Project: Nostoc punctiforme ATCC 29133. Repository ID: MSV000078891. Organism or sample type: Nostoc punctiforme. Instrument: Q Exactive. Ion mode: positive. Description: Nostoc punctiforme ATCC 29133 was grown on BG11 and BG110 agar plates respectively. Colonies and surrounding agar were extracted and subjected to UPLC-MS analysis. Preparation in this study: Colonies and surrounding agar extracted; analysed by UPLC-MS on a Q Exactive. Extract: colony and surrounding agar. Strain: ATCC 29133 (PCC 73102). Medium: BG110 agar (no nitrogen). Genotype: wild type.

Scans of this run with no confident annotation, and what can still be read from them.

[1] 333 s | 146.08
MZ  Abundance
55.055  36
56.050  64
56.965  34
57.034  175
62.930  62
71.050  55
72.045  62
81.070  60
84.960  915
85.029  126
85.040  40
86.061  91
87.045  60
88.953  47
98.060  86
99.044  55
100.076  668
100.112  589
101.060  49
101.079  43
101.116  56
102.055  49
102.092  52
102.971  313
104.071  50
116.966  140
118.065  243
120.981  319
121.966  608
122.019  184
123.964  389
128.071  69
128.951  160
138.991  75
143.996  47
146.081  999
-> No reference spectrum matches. No confident formula. Fragments with one fitting formula: 128.071 C6H10NO2+, 104.071 C4H10NO2+, 102.092 C5H12NO+, 102.055 C4H8NO2+, 101.060 C5H9O2+, 100.076 C5H10NO+, 99.044 C5H7O2+, 98.060 C5H8NO+, 87.045 C4H7O2+, 86.061 C4H8NO+, 85.029 C4H5O2+, 81.070 C6H9+, 72.045 C3H6NO+, 71.050 C4H7O+, 57.034 C3H5O+.

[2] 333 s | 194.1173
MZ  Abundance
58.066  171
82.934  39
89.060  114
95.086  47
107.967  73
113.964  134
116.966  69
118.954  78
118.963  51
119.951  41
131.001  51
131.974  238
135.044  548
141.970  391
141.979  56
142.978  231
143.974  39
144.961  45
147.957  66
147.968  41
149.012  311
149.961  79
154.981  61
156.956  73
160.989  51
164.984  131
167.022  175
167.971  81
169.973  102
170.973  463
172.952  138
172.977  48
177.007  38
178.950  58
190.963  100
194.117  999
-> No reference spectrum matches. No confident formula. Fragments with one fitting formula: 95.086 C7H11+, 89.060 C4H9O2+, 58.066 C3H8N+. Commonly read as 89.060 (polyethylene glycol unit), though other structures fit.

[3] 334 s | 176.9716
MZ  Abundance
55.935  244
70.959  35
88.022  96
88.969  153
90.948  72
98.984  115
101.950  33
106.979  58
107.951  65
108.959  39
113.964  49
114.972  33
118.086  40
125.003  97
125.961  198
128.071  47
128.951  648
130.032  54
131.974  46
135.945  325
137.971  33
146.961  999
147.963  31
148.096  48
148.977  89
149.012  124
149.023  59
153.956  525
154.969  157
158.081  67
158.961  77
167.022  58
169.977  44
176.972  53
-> Reads as inorganic or metal-containing ion.

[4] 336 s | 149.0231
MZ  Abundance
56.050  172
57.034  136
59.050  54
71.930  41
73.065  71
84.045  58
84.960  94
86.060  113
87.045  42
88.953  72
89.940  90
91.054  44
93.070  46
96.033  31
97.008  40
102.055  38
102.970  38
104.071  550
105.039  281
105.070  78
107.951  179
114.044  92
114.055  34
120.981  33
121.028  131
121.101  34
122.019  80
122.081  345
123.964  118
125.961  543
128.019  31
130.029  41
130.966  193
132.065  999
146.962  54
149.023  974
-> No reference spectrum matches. No confident formula. Fragments with one fitting formula: 86.060 C4H8NO+, 84.045 C4H6NO+, 57.034 C3H5O+.

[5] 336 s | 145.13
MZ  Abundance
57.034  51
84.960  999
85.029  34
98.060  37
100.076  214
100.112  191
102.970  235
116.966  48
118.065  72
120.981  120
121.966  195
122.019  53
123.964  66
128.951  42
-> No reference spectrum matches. No confident formula.

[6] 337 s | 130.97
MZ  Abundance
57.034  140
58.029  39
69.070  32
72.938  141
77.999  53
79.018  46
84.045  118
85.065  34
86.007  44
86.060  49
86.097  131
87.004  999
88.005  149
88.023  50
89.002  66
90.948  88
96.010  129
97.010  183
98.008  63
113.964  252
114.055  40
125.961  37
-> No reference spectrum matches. No confident formula.

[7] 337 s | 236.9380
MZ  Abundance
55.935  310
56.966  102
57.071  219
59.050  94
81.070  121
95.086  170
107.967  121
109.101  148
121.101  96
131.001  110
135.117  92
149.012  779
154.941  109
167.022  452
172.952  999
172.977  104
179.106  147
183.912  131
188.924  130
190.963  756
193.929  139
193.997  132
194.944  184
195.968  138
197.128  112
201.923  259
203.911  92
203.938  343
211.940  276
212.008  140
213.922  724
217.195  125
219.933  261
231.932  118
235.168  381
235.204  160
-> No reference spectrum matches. No confident formula.

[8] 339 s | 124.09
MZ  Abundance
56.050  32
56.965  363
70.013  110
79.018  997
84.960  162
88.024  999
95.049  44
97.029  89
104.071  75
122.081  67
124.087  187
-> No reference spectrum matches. No confident formula.
